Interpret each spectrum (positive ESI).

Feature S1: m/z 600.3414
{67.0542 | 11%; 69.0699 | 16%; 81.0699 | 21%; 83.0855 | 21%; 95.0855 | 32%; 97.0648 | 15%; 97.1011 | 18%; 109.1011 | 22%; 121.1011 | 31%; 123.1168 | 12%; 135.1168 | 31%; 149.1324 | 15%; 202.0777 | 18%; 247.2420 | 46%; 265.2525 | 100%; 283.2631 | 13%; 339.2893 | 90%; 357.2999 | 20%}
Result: Tentatively the lipid SQMG 18:1 (C27H50O11S, [M+NH4]+). Eluted at 10.1 min.
Peaks:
  357.2999 C21H41O4+
  339.2893 C21H39O3+
  283.2631 C18H35O2+
  265.2525 C18H33O+
  247.2420 C18H31+
  149.1324 C11H17+
  135.1168 C10H15+
  123.1168 C9H15+
  109.1011 C8H13+
  97.1011 C7H13+
  97.0648 C6H9O+
  95.0855 C7H11+
  83.0855 C6H11+
  81.0699 C6H9+
  69.0699 C5H9+
  67.0542 C5H7+

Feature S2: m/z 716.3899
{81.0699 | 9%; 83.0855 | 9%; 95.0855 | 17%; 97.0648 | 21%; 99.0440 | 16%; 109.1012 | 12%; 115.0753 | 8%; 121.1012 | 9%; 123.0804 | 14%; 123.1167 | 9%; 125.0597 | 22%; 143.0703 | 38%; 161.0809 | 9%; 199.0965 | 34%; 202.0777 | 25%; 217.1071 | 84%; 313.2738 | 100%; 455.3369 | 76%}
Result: Fragments with one fitting formula: 161.0809 C7H13O4+, 143.0703 C7H11O3+, 125.0597 C7H9O2+, 123.1167 C9H15+, 115.0753 C6H11O2+, 109.1012 C8H13+, 99.0440 C5H7O2+, 97.0648 C6H9O+, 95.0855 C7H11+, 83.0855 C6H11+, 81.0699 C6H9+. Tentative formulas, best first: C32H64NO12P2+ (score 0.35, explains 100%); C37H60NNaO9P+ (score 0.11, explains 100%). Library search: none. Eluted at 10.1 min.

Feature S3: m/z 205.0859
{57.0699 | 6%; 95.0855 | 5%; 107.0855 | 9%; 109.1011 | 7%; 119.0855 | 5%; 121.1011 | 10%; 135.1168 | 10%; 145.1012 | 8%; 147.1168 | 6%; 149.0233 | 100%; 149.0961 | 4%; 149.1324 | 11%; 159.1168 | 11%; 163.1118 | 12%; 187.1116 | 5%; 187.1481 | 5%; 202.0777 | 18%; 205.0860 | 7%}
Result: Best ion formula, uncertain: C12H13O3+. Eluted at 10.1 min.
Peaks:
  149.0961 C10H13O+ loss of C2O2
  149.0233 C8H5O3+ loss of C4H8
  119.0855 C9H11+ loss of C3H2O3
  107.0855 C8H11+ loss of C4H2O3
  57.0699 C4H9+

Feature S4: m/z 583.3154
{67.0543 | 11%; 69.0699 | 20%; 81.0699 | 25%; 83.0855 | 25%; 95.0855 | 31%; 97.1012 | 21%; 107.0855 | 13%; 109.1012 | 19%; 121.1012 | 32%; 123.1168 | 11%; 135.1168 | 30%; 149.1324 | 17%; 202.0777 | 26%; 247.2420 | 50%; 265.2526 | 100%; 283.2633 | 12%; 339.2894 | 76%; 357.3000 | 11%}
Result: Tentatively the lipid SQMG 18:1 (C27H50O11S, [M+H]+). Eluted at 10.1 min.
Peaks:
  357.3000 C21H41O4+
  339.2894 C21H39O3+
  283.2633 C18H35O2+
  265.2526 C18H33O+
  247.2420 C18H31+
  149.1324 C11H17+
  135.1168 C10H15+
  123.1168 C9H15+
  109.1012 C8H13+
  107.0855 C8H11+
  97.1012 C7H13+
  95.0855 C7H11+
  83.0855 C6H11+
  81.0699 C6H9+
  69.0699 C5H9+
  67.0543 C5H7+

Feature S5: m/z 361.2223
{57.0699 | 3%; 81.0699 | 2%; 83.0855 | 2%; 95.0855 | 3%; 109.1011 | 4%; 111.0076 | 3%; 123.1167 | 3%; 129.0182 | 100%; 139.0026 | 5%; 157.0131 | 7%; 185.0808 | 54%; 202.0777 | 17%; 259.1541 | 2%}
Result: Tentatively Tributyl citrate, CCCCOC(=O)CC(O)(CC(=O)OCCCC)C(=O)OCCCC or a related isomer (C18H32O7, [M+H]+). Eluted at 10.2 min.
Peaks:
  185.0808 C9H13O4+
  157.0131 C6H5O5+
  129.0182 C5H5O4+
Chance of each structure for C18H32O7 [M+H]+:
  0.13 Tributyl citrate, CCCCOC(=O)CC(O)(CC(=O)OCCCC)C(=O)OCCCC
  0.87 none of these

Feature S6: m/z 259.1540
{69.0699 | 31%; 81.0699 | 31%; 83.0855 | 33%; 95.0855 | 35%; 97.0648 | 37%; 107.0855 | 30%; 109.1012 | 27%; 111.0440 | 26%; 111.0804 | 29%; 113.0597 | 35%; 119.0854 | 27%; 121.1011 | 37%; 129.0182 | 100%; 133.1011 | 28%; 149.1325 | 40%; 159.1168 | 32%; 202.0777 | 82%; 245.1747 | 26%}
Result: Likely formula C13H22O5 ([M+H]+, ion C13H23O5+). Eluted at 10.2 min.
Peaks:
  159.1168 C12H15+
  149.1325 C11H17+
  133.1011 C10H13+
  129.0182 C5H5O4+
  119.0854 C9H11+
  113.0597 C6H9O2+
  111.0804 C7H11O+
  111.0440 C6H7O2+
  109.1012 C8H13+
  107.0855 C8H11+
  97.0648 C6H9O+
  95.0855 C7H11+
  83.0855 C6H11+
  81.0699 C6H9+
  69.0699 C5H9+

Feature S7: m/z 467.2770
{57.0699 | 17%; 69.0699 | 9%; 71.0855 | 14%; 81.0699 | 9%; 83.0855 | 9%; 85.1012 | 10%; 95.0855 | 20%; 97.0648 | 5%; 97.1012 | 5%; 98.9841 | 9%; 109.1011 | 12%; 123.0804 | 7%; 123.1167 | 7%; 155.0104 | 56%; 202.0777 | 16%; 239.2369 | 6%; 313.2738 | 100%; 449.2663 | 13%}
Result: Best ion formula, uncertain: C22H44O8P+. Eluted at 10.2 min.
Peaks:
  449.2663 C22H42O7P+ loss of H2O
  313.2738 C19H37O3+
  239.2369 C16H31O+
  155.0104 C3H8O5P+
  123.1167 C9H15+
  109.1011 C8H13+
  98.9841 H4O4P+
  97.1012 C7H13+
  97.0648 C6H9O+
  95.0855 C7H11+
  85.1012 C6H13+
  83.0855 C6H11+
  81.0699 C6H9+
  71.0855 C5H11+
  69.0699 C5H9+
  57.0699 C4H9+

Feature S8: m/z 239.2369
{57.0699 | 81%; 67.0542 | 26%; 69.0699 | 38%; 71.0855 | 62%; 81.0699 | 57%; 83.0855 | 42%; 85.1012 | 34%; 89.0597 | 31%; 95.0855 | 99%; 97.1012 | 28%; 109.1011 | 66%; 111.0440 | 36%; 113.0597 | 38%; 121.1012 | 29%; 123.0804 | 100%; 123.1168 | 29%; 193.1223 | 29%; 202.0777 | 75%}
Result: Likely formula C16H30O ([M+H]+, ion C16H31O+). Eluted at 10.2 min.
Peaks:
  123.1168 C9H15+
  109.1011 C8H13+
  97.1012 C7H13+
  95.0855 C7H11+
  85.1012 C6H13+
  83.0855 C6H11+
  81.0699 C6H9+
  71.0855 C5H11+
  69.0699 C5H9+
  67.0542 C5H7+
  57.0699 C4H9+

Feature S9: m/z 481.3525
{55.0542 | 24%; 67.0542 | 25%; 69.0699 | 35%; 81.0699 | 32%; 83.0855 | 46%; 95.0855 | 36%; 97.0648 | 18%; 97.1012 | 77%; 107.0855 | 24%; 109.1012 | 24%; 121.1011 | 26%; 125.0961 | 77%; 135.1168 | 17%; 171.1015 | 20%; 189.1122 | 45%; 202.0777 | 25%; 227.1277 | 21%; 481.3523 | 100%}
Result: Best ion formula, uncertain: C28H49O6+. Eluted at 10.2 min.
Peaks:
  481.3523 C28H49O6+ (precursor)
  227.1277 C12H19O4+
  189.1122 C9H17O4+
  171.1015 C9H15O3+
  135.1168 C10H15+
  125.0961 C8H13O+
  109.1012 C8H13+
  107.0855 C8H11+
  97.1012 C7H13+
  97.0648 C6H9O+
  95.0855 C7H11+
  83.0855 C6H11+
  81.0699 C6H9+
  69.0699 C5H9+
  67.0542 C5H7+
  55.0542 C4H7+

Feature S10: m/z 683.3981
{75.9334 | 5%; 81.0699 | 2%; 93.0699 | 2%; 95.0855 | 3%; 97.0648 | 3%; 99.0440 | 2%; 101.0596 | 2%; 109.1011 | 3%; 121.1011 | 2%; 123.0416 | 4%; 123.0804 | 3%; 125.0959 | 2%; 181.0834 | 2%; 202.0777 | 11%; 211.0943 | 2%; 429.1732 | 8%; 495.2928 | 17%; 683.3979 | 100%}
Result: Likely formula C34H60O12 ([M+Na]+, ion C34H60NaO12+). Another ion of the same compound would help confirm this. Eluted at 10.2 min.
Peaks:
  683.3979 C34H60NaO12+ (precursor)
  495.2928 C25H44NaO8+
  429.1732 C18H30NaO10+
  211.0943 C9H16NaO4+
  181.0834 C8H14NaO3+
  125.0959 C8H13O+
  123.0416 C5H8NaO2+
  109.1011 C8H13+
  101.0596 C5H9O2+
  99.0440 C5H7O2+
  97.0648 C6H9O+
  95.0855 C7H11+
  93.0699 C7H9+
  81.0699 C6H9+

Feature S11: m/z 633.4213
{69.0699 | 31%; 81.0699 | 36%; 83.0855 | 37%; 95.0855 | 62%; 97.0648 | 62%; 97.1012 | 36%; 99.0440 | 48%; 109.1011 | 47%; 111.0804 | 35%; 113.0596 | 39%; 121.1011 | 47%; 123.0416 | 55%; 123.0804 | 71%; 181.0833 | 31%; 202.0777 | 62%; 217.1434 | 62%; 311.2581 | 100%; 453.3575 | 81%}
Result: Precursor loses C6H12O6 to 453.3575. Tentative formulas, best first: C33H61O11+ (score 0.72, explains 91%). Top candidate: [M+H]+ of C33H60O11. Under C33H61O11+: fragments: 453.3575 C27H49O5+, 311.2581 C19H35O3+, 217.1434 C11H21O4+, 113.0596 C6H9O2+, 111.0804 C7H11O+, 109.1011 C8H13+, 99.0440 C5H7O2+, 97.1012 C7H13+, 97.0648 C6H9O+, 95.0855 C7H11+, 83.0855 C6H11+, 81.0699 C6H9+, 69.0699 C5H9+. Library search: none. Eluted at 10.3 min.

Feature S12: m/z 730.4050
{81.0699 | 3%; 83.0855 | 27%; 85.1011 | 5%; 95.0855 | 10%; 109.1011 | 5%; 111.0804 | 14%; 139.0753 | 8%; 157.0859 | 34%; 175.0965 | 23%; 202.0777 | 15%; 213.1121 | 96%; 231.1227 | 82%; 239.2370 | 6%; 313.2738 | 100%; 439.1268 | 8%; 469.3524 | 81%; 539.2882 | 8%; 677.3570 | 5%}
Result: Tentatively the lipid SQDG 24:1;O2 (C33H60O14S, [M+NH4]+). Eluted at 10.3 min.
Peaks:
  677.3570 C33H57O12S+ loss of 2 H2O + NH3
  539.2882 C25H47O10S+
  469.3524 C27H49O6+
  313.2738 C19H37O3+
  239.2370 C16H31O+
  231.1227 C11H19O5+
  213.1121 C11H17O4+
  175.0965 C8H15O4+
  157.0859 C8H13O3+
  139.0753 C8H11O2+
  111.0804 C7H11O+
  109.1011 C8H13+
  95.0855 C7H11+
  85.1011 C6H13+
  83.0855 C6H11+

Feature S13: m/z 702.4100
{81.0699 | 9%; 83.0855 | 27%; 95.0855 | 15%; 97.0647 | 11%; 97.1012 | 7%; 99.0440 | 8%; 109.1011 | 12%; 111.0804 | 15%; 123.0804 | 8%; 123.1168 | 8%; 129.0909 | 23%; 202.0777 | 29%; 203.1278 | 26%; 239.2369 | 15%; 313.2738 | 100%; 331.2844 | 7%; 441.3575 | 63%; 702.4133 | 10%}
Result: Tentatively the lipid SQDG 23:0;O (C32H60O13S, [M+NH4]+). Eluted at 10.3 min.
Peaks:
  702.4133 C32H64NO13S+ (precursor)
  441.3575 C26H49O5+
  331.2844 C19H39O4+
  313.2738 C19H37O3+
  239.2369 C16H31O+
  203.1278 C10H19O4+
  129.0909 C7H13O2+
  123.1168 C9H15+
  111.0804 C7H11O+
  109.1011 C8H13+
  99.0440 C5H7O2+
  97.1012 C7H13+
  97.0647 C6H9O+
  95.0855 C7H11+
  83.0855 C6H11+
  81.0699 C6H9+

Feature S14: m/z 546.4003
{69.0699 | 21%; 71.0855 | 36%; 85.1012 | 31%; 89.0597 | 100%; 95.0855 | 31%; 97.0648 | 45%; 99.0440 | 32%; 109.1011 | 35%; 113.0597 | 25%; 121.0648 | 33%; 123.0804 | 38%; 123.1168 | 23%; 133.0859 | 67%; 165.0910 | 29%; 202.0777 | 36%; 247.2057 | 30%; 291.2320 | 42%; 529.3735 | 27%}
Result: Tentatively CCCCCCCCCc1ccc(OCCOCCOCCOCCOCCOCCOCCO)cc1 or a related isomer (C29H52O8, [M+NH4]+). Eluted at 10.4 min.
Peaks:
  529.3735 C29H53O8+ loss of NH3
  291.2320 C19H31O2+
  247.2057 C17H27O+
  165.0910 C10H13O2+
  123.1168 C9H15+
  121.0648 C8H9O+
  113.0597 C6H9O2+
  109.1011 C8H13+
  99.0440 C5H7O2+
  97.0648 C6H9O+
  95.0855 C7H11+
  85.1012 C6H13+
  71.0855 C5H11+
  69.0699 C5H9+
Chance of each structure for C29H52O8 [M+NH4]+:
  0.26 CCCCCCCCCc1ccc(OCCOCCOCCOCCOCCOCCOCCO)cc1
  0.19 CCCCCCC(C)(C)c1ccc(OCCOCCOCCOCCOCCOCCOCCO)cc1
  0.05 CCCCCCCCCc1ccccc1OCCOCCOCCOCCOCCOCCOCCO
  0.50 none of these

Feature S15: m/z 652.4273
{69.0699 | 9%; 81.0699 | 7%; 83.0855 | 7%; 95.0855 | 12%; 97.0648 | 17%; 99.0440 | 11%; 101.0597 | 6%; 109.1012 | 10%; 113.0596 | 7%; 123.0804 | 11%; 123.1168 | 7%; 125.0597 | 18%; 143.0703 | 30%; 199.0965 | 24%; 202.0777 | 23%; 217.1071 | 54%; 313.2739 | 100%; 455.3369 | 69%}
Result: Tentative formulas, best first: C32H62NO12+ (score 0.72, explains 100%). Top candidate: [M+NH4]+ of C32H58O12. Under C32H62NO12+: fragments: 455.3369 C26H47O6+, 313.2739 C19H37O3+, 217.1071 C10H17O5+, 199.0965 C10H15O4+, 143.0703 C7H11O3+, 125.0597 C7H9O2+, 123.1168 C9H15+, 113.0596 C6H9O2+, 109.1012 C8H13+, 101.0597 C5H9O2+, 99.0440 C5H7O2+, 97.0648 C6H9O+, 95.0855 C7H11+, 83.0855 C6H11+, 81.0699 C6H9+, 69.0699 C5H9+. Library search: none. Eluted at 10.4 min.

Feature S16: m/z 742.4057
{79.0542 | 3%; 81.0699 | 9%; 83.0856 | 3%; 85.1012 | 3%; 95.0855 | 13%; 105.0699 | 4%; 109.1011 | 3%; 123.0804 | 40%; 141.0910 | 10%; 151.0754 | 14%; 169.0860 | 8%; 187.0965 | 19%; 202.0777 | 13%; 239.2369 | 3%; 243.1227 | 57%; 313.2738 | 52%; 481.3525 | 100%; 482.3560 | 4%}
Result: Fragments with one fitting formula: 169.0860 C9H13O3+, 151.0754 C9H11O2+, 141.0910 C8H13O2+, 95.0855 C7H11+, 81.0699 C6H9+. Tentative formulas, best first: C43H56N3O8+ (score 0.09, explains 100%). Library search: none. Eluted at 10.4 min.

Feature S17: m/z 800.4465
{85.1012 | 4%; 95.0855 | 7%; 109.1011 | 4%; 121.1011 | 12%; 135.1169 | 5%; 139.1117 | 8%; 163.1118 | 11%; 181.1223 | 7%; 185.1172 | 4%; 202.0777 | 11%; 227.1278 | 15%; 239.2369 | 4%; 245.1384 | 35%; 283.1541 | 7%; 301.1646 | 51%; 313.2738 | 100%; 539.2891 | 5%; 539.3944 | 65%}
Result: Tentatively the lipid SQDG 28:2;O3 (C37H66O15S, [M+NH4]+). Eluted at 10.4 min.
Peaks:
  539.3944 C31H55O7+
  539.2891 C25H47O10S+
  313.2738 C19H37O3+
  301.1646 C15H25O6+
  283.1541 C15H23O5+
  245.1384 C12H21O5+
  239.2369 C16H31O+
  227.1278 C12H19O4+
  185.1172 C10H17O3+
  181.1223 C11H17O2+
  163.1118 C11H15O+
  139.1117 C9H15O+
  135.1169 C10H15+
  109.1011 C8H13+
  95.0855 C7H11+

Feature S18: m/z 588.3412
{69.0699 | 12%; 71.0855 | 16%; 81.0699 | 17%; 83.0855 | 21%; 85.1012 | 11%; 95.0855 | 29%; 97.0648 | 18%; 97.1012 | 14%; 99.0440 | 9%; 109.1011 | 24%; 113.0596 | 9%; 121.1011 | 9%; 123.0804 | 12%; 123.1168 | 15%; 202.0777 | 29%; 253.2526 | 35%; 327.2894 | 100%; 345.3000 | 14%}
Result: Fragments with one fitting formula: 123.1168 C9H15+, 113.0596 C6H9O2+, 109.1011 C8H13+, 99.0440 C5H7O2+, 97.1012 C7H13+, 97.0648 C6H9O+, 95.0855 C7H11+, 85.1012 C6H13+, 83.0855 C6H11+, 81.0699 C6H9+, 71.0855 C5H11+, 69.0699 C5H9+. Tentative formulas, best first: C28H51N3O8P+ (score 0.22, explains 100%); C26H54NO11S+ (score 0.09, explains 100%). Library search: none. Eluted at 10.5 min.

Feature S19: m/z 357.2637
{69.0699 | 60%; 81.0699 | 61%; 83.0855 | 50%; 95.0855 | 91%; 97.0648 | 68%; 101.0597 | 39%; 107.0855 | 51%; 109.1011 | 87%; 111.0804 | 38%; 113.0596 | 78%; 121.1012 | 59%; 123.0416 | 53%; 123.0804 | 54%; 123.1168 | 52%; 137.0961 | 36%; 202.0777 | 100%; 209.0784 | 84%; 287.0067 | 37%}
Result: Likely formula C20H36O5 ([M+H]+, ion C20H37O5+). Eluted at 10.5 min.
Peaks:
  123.1168 C9H15+
  113.0596 C6H9O2+
  111.0804 C7H11O+
  109.1011 C8H13+
  107.0855 C8H11+
  101.0597 C5H9O2+
  97.0648 C6H9O+
  95.0855 C7H11+
  83.0855 C6H11+
  81.0699 C6H9+
  69.0699 C5H9+

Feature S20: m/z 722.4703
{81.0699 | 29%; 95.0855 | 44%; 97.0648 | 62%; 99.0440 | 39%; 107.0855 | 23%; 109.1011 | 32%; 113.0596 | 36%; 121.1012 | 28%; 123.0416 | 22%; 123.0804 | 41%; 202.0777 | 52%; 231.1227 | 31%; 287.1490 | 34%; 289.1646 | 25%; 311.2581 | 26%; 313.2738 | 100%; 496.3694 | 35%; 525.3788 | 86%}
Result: Fragments with one fitting formula: 113.0596 C6H9O2+, 109.1011 C8H13+, 107.0855 C8H11+, 99.0440 C5H7O2+, 97.0648 C6H9O+, 95.0855 C7H11+, 81.0699 C6H9+. Tentative formulas, best first: C36H68NO13+ (score 0.08, explains 91%). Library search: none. Eluted at 10.5 min.

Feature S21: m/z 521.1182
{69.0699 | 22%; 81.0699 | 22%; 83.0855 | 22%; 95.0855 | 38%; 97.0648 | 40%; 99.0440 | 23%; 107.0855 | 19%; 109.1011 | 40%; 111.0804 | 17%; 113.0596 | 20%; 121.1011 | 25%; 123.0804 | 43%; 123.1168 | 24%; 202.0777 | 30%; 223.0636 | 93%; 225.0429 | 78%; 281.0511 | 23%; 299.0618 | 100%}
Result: Fragments with one fitting formula: 123.1168 C9H15+, 113.0596 C6H9O2+, 111.0804 C7H11O+, 109.1011 C8H13+, 107.0855 C8H11+, 99.0440 C5H7O2+, 97.0648 C6H9O+, 95.0855 C7H11+, 83.0855 C6H11+, 81.0699 C6H9+, 69.0699 C5H9+. Formula: undetermined. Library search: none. Eluted at 10.5 min.

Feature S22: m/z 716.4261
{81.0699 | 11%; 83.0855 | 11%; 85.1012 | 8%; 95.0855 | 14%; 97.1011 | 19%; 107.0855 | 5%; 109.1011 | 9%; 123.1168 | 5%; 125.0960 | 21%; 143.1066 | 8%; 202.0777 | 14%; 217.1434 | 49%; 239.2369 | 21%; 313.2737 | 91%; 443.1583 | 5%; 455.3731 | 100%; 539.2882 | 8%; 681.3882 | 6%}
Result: Fragments with one fitting formula: 143.1066 C8H15O2+, 125.0960 C8H13O+, 109.1011 C8H13+, 97.1011 C7H13+, 95.0855 C7H11+, 85.1012 C6H13+, 83.0855 C6H11+, 81.0699 C6H9+. Tentative formulas, best first: C38H64NNaO8P+ (score 0.11, explains 100%). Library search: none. Eluted at 10.5 min.

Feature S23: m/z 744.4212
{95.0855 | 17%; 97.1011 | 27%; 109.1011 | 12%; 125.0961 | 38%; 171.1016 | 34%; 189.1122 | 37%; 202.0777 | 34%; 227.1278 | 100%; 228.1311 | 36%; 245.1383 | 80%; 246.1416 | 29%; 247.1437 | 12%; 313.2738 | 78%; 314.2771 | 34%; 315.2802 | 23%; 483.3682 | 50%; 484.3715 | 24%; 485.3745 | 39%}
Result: Tentatively the lipid SQDG 25:1;O2 (C34H62O14S, [M+NH4]+). Eluted at 10.5 min.
Peaks:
  483.3682 C28H51O6+
  313.2738 C19H37O3+
  245.1383 C12H21O5+
  227.1278 C12H19O4+
  189.1122 C9H17O4+
  171.1016 C9H15O3+
  125.0961 C8H13O+
  109.1011 C8H13+
  97.1011 C7H13+
  95.0855 C7H11+

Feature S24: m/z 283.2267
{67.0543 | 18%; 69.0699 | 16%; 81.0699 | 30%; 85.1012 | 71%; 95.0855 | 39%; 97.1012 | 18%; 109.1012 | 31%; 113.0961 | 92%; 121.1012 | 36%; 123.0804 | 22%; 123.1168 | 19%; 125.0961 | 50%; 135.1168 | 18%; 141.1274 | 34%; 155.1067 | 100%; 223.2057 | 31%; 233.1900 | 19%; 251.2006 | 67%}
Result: Tentatively the lipid FA 16:2;O methyl ester (C17H30O3, [M+H]+). Eluted at 10.5 min.
Peaks:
  251.2006 C16H27O2+ loss of CH4O
  233.1900 C16H25O+ loss of CH6O2
  223.2057 C15H27O+ loss of C2H4O2
  155.1067 C9H15O2+
  141.1274 C9H17O+
  135.1168 C10H15+
  125.0961 C8H13O+
  123.1168 C9H15+
  113.0961 C7H13O+
  109.1012 C8H13+
  97.1012 C7H13+
  95.0855 C7H11+
  85.1012 C6H13+
  81.0699 C6H9+
  69.0699 C5H9+
  67.0543 C5H7+

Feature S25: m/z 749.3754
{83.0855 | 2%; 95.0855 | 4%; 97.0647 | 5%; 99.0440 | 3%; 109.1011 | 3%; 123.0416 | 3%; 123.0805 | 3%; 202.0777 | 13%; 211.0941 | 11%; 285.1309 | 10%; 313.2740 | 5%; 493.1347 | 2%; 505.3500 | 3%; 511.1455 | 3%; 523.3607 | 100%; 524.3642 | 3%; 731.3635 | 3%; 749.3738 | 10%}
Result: Tentatively the lipid SQDG 25:1;O2 (C34H62O14S, [M+Na]+). Another ion of the same compound would help confirm this. Eluted at 10.5 min.
Peaks:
  749.3738 C34H62NaO14S+ (precursor)
  523.3607 C28H52NaO7+
  313.2740 C19H37O3+
  211.0941 C9H16NaO4+
  97.0647 C6H9O+

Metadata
MS platform: Orbitrap Exploris 120
Preparation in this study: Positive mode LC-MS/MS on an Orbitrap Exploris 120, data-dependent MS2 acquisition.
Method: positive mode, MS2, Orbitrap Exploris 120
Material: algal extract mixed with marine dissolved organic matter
Study: DOM Interlab LCMS Study - Lab 19
Tags: Marine DOM, Algal Extract, Interlab LCMS Study
Repository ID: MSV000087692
